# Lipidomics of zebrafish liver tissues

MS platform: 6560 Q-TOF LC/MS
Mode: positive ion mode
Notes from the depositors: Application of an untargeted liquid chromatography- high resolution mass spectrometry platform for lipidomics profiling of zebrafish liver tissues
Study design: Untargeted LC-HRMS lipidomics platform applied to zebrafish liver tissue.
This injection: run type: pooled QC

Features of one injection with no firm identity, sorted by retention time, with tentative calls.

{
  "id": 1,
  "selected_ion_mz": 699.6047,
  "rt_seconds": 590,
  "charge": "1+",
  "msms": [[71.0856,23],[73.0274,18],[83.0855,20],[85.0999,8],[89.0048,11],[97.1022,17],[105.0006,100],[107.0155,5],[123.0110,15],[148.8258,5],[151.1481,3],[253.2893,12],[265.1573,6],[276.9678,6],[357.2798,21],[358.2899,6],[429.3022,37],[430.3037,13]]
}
Low-mass fragments fit 83.0855 C6H11+, 73.0274 C3H5O2+, 71.0856 C5H11+.

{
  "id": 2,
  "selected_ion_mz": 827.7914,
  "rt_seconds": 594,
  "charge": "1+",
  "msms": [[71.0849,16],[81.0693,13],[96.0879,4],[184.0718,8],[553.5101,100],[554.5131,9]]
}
Low-mass fragments fit 81.0693 C6H9+, 71.0849 C5H11+.

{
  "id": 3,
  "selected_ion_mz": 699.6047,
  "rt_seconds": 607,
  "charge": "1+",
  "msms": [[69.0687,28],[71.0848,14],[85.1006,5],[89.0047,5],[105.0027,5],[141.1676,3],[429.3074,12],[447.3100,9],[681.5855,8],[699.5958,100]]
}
Losses from the precursor: H2O to 681.5855. Low-mass fragments fit 85.1006 C6H13+, 71.0848 C5H11+, 69.0687 C5H9+.
